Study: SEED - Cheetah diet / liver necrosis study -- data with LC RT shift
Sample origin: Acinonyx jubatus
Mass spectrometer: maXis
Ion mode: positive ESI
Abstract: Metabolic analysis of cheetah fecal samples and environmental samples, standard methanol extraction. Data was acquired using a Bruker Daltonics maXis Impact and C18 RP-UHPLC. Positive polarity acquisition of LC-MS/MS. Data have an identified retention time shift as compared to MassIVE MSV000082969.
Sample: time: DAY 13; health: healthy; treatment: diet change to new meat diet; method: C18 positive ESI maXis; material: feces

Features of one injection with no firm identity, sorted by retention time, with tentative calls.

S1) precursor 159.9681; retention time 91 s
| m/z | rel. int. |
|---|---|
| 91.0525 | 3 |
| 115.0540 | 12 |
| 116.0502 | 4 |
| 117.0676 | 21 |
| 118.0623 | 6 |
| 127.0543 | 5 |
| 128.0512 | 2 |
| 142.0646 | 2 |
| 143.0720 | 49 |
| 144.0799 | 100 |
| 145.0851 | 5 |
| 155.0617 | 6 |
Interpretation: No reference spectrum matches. Formula: undetermined.

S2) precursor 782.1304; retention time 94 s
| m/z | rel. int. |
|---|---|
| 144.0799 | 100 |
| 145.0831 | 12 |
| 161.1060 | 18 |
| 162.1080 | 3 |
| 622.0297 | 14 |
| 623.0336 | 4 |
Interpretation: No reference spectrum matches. Formula: undetermined. Fragments with one fitting formula: 161.1060 C10H13N2+, 144.0799 C10H10N+.

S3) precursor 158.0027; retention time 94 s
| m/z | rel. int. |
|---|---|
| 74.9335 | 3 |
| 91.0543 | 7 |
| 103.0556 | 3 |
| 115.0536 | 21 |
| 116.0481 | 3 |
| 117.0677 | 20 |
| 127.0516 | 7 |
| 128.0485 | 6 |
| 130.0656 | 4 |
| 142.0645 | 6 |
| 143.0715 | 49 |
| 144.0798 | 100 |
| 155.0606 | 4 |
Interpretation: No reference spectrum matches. Formula: undetermined.

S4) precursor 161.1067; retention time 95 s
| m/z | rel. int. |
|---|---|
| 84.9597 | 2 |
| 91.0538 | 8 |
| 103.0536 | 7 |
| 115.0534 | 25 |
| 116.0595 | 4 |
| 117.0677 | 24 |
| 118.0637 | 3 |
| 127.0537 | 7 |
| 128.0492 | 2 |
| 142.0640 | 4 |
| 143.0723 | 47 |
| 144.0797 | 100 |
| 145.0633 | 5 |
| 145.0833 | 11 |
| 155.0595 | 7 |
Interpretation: [M+H]+ of C10H12N2, probably Tryptamine, NCCc1c[nH]c2ccccc12. Class: Indoles and derivatives.
Annotated peaks: 91.0538 = C7H7+; 103.0536 = C8H7+; 115.0534 = C9H7+; 143.0723 = C10H9N+•; 144.0797 = C10H10N+
Structure candidates for C10H12N2 [M+H]+, most likely first: 0.83 Tryptamine, NCCc1c[nH]c2ccccc12; 0.17 not listed

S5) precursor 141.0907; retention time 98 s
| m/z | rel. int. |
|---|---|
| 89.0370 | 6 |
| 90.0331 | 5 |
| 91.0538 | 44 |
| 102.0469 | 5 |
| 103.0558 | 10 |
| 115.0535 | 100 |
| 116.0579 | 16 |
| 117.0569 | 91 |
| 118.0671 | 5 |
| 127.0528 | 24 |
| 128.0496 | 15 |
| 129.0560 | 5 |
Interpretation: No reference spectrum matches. Formula: undetermined.

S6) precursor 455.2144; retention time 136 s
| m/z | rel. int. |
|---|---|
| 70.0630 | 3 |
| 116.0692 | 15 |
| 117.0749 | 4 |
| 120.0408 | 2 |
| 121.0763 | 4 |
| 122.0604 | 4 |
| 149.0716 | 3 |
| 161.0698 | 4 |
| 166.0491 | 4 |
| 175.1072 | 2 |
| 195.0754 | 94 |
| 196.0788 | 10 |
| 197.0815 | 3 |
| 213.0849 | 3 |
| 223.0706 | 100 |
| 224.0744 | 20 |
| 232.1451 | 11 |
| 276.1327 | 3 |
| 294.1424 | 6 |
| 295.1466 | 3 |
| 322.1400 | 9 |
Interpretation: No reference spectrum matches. Formula: undetermined.

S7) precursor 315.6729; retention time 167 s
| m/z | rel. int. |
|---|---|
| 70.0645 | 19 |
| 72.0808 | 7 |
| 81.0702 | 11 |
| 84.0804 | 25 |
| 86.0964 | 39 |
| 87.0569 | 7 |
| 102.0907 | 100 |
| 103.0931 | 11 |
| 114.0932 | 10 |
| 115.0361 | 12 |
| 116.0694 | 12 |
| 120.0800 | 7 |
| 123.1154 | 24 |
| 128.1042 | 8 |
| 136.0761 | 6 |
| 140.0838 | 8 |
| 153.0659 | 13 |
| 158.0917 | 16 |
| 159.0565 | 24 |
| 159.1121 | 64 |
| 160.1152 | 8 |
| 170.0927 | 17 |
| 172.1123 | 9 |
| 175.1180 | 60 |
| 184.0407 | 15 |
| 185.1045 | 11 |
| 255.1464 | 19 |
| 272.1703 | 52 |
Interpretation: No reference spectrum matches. Formula: undetermined. Fragments with one fitting formula: 86.0964 C5H12N+, 84.0804 C5H10N+, 81.0702 C6H9+, 72.0808 C4H10N+, 70.0645 C4H8N+. Possible markers: 86.0964 (leucine or isoleucine immonium), 84.0804 (lysine or pipecolate immonium), 70.0645 (proline immonium).

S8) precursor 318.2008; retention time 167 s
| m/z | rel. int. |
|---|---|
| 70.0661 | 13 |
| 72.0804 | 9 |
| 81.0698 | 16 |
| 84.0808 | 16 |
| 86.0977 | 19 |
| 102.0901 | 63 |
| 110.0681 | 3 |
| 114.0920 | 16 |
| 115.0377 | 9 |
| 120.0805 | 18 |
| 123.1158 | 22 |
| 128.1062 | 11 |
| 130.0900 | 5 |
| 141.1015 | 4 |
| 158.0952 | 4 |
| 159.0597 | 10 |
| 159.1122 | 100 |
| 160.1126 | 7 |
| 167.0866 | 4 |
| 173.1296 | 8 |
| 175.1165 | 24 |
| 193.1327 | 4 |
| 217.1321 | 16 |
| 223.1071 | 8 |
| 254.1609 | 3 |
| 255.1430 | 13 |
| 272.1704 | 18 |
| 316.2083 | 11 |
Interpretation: C14H28N3O5+; most likely C14H27N3O5 as [M+H]+. No structure assigned.
Annotated peaks: 72.0804 = C4H10N+; 81.0698 = C6H9+; 84.0808 = C5H10N+; 102.0901 = C5H12NO+; 115.0377 = C5H7O3+; 120.0805 = C8H10N+; 123.1158 = C9H15+; 128.1062 = C7H14NO+; 141.1015 = C7H13N2O+; 158.0952 = C11H12N+; 159.1122 = C7H15N2O2+; 217.1321 = C13H17N2O+; 223.1071 = C11H15N2O3+

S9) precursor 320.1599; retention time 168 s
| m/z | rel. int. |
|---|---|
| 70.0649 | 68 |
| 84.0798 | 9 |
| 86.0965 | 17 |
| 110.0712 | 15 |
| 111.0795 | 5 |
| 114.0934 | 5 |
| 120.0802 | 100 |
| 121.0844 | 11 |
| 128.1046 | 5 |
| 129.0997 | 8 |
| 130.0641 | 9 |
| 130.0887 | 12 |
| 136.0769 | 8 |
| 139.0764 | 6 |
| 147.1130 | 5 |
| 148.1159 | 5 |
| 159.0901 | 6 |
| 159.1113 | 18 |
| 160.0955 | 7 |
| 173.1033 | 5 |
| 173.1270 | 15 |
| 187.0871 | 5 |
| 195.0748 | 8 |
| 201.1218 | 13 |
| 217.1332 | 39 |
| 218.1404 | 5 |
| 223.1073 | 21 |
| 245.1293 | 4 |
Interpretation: [M+H]+ of C16H21N3O4; probably Pro-Phe-Gly, O=C(O)CNC(=O)C(Cc1ccccc1)NC(=O)C1CCCN1 or a near isomer. Class: Polypeptides.
Annotated peaks: 70.0649 = C4H8N+; 84.0798 = C5H10N+; 86.0965 = C5H12N+; 110.0712 = C5H8N3+; 111.0795 = C7H11O+; 120.0802 = C8H10N+; 130.0641 = C9H8N+; 147.1130 = C6H15N2O2+; 159.0901 = C10H11N2+; 159.1113 = C7H15N2O2+; 160.0955 = C7H14NO3+; 173.1270 = C8H17N2O2+; 195.0748 = C9H11N2O3+; 201.1218 = C9H17N2O3+; 217.1332 = C13H17N2O+; 223.1073 = C11H15N2O3+
Structure candidates for C16H21N3O4 [M+H]+, most likely first: 0.73 Pro-Phe-Gly, O=C(O)CNC(=O)C(Cc1ccccc1)NC(=O)C1CCCN1; 0.27 not listed

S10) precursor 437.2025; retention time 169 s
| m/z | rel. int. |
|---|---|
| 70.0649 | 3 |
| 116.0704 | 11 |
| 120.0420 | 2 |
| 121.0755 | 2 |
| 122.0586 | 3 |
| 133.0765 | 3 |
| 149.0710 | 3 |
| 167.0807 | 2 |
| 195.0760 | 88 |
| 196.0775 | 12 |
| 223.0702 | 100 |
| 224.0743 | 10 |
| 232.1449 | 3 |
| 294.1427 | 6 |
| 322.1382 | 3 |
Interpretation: Ion formula probably C20H29N4O7+.
Annotated peaks: 116.0704 = C5H10NO2+; 195.0760 = C9H11N2O3+; 223.0702 = C10H11N2O4+; 294.1427 = C14H20N3O4+

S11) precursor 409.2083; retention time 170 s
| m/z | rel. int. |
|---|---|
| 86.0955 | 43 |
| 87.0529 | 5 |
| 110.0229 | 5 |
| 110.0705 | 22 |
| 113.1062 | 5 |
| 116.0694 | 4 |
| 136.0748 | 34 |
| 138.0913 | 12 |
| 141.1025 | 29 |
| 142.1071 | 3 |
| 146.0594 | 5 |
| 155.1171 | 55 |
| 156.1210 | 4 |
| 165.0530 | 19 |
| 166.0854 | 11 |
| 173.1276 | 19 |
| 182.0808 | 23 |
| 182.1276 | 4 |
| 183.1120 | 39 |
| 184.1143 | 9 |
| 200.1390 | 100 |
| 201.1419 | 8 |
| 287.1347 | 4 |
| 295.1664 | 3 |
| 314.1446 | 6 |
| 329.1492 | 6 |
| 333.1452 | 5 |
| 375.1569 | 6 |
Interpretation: [M+H]+ of C19H28N4O6; a weak lead is Asn-Leu-Tyr, CC(C)CC(NC(=O)C(N)CC(N)=O)C(=O)NC(Cc1ccc(O)cc1)C(=O)O or something close to it. Class: Polypeptides.
Annotated peaks: 86.0955 = C5H12N+; 110.0229 = C5H4NO2+; 110.0705 = C5H8N3+; 113.1062 = C6H13N2+; 136.0748 = C8H10NO+; 138.0913 = C8H12NO+; 141.1025 = C7H13N2O+; 146.0594 = C9H8NO+; 155.1171 = C8H15N2O+; 166.0854 = C9H12NO2+; 173.1276 = C8H17N2O2+; 182.0808 = C9H12NO3+; 183.1120 = C9H15N2O2+; 200.1390 = C9H18N3O2+; 287.1347 = C11H19N4O5+; 329.1492 = C18H21N2O4+
Structure candidates for C19H28N4O6 [M+H]+, most likely first: 0.42 Asn-Leu-Tyr, CC(C)CC(NC(=O)C(N)CC(N)=O)C(=O)NC(Cc1ccc(O)cc1)C(=O)O; 0.10 Asn-Ile-Tyr, CCC(C)C(NC(=O)C(N)CC(N)=O)C(=O)NC(Cc1ccc(O)cc1)C(=O)O; 0.48 not listed

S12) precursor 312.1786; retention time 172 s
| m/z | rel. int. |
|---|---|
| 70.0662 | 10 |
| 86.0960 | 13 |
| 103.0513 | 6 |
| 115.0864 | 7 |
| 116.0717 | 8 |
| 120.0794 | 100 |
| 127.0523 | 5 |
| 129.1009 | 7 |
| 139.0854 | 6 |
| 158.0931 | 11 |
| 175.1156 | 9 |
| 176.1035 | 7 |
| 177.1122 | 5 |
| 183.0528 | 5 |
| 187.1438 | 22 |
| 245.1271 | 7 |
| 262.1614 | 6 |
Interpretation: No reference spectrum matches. Formula: undetermined. Fragments with one fitting formula: 115.0864 C5H11N2O+, 86.0960 C5H12N+.

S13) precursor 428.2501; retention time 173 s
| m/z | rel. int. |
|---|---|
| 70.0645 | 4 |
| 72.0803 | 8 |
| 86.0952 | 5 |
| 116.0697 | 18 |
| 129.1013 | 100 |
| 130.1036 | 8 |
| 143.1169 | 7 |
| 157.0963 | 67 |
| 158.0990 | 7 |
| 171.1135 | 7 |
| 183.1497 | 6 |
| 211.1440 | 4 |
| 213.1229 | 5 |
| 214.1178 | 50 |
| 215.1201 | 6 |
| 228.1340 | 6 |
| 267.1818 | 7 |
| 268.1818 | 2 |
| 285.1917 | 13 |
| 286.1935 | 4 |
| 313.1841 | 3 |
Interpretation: [M+H]+ of C19H33N5O6; a weak lead is CC(C)C(NC(=O)CN)C(=O)NCC(=O)NC(C(=O)N1CCCC1C(=O)O)C(C)C or something close to it. Class: Polypeptides.
Annotated peaks: 72.0803 = C4H10N+; 86.0952 = C5H12N+; 116.0697 = C5H10NO2+; 129.1013 = C6H13N2O+; 143.1169 = C7H15N2O+; 157.0963 = C7H13N2O2+; 213.1229 = C10H17N2O3+; 214.1178 = C9H16N3O3+; 228.1340 = C10H18N3O3+; 285.1917 = C13H25N4O3+
Structure candidates for C19H33N5O6 [M+H]+, most likely first: 0.61 CC(C)C(NC(=O)CN)C(=O)NCC(=O)NC(C(=O)N1CCCC1C(=O)O)C(C)C; 0.39 not listed

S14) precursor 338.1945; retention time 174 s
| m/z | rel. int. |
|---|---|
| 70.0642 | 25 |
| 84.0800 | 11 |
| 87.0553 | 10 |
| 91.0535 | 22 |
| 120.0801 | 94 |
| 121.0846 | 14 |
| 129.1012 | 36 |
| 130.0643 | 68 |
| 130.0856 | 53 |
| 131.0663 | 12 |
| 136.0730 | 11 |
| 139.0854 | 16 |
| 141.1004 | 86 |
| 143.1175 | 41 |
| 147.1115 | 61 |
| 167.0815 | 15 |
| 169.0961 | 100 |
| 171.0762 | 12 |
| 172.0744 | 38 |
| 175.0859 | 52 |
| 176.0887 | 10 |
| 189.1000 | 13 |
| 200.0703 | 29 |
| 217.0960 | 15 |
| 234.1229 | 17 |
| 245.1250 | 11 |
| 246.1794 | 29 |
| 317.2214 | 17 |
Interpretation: Ion formula probably C16H29NNaO5+. Another ion of the same compound would help confirm this.

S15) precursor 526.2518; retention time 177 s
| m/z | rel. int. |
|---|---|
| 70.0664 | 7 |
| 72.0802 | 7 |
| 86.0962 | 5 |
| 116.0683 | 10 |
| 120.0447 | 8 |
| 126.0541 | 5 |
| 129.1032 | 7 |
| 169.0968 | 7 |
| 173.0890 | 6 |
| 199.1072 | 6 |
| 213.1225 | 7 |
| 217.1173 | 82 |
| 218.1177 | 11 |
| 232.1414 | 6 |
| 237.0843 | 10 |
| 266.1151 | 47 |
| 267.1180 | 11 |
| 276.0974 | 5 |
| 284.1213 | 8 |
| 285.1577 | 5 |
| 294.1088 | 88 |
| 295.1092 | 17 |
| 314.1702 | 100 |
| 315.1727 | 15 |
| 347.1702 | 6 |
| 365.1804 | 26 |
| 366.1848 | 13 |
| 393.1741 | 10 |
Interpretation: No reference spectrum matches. Formula: undetermined. Fragments with one fitting formula: 86.0962 C5H12N+, 72.0802 C4H10N+.

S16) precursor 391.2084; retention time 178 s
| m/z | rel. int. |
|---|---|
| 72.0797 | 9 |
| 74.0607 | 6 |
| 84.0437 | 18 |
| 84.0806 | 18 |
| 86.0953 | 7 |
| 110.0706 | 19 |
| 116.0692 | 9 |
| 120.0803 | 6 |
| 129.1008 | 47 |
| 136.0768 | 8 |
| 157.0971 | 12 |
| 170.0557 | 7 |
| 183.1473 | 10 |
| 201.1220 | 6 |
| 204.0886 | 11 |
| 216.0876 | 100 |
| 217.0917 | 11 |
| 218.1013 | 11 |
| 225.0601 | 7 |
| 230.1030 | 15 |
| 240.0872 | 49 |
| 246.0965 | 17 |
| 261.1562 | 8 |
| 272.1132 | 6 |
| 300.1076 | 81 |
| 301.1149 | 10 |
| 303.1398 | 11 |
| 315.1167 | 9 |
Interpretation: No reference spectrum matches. Formula: undetermined. Fragments with one fitting formula: 120.0803 C8H10N+, 110.0706 C5H8N3+, 86.0953 C5H12N+, 84.0806 C5H10N+, 84.0437 C4H6NO+, 72.0797 C4H10N+. Possible markers: 110.0706 (histidine immonium), 84.0806 (lysine or pipecolate immonium), 84.0437 (glutamate or glutamine fragment).

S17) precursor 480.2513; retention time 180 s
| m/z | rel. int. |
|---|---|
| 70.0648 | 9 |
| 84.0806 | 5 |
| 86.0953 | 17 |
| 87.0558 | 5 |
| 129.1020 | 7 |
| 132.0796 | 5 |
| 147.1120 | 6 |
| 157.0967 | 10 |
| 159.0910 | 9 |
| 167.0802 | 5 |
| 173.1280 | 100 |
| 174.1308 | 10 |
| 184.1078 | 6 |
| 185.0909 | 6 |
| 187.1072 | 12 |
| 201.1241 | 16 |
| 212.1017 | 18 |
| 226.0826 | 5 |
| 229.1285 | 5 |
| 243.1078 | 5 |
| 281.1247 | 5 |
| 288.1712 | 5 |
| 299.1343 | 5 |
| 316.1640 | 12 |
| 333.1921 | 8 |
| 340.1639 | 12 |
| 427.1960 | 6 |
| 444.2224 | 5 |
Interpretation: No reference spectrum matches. Formula: undetermined. Fragments with one fitting formula: 159.0910 C10H11N2+, 157.0967 C7H13N2O2+, 147.1120 C6H15N2O2+, 129.1020 C6H13N2O+, 86.0953 C5H12N+, 70.0648 C4H8N+. Possible markers: 86.0953 (leucine or isoleucine immonium).

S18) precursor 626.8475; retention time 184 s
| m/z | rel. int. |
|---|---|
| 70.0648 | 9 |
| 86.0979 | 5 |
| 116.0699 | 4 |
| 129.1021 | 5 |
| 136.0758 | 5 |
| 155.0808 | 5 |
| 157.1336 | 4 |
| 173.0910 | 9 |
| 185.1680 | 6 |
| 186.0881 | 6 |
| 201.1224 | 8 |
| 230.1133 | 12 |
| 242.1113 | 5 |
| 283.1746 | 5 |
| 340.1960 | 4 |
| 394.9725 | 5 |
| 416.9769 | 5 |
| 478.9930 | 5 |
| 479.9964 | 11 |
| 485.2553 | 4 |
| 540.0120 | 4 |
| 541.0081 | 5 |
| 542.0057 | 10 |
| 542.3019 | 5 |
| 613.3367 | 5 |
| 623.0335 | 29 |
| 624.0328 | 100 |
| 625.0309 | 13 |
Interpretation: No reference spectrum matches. Formula: undetermined. Fragments with one fitting formula: 173.0910 C7H13N2O3+, 136.0758 C8H10NO+, 70.0648 C4H8N+.

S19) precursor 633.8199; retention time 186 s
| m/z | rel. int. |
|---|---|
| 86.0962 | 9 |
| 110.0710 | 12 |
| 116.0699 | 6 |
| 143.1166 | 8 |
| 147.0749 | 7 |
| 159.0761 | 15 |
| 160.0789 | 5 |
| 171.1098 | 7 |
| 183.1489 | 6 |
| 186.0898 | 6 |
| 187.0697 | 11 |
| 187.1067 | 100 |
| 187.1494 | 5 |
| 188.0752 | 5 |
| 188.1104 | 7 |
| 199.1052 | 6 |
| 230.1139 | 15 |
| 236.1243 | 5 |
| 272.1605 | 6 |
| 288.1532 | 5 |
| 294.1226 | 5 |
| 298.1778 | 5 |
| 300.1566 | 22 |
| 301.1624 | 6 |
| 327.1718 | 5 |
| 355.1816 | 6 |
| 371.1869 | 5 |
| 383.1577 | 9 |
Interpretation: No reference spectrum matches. Formula: undetermined. Fragments with one fitting formula: 147.0749 C5H11N2O3+, 116.0699 C5H10NO2+, 86.0962 C5H12N+.
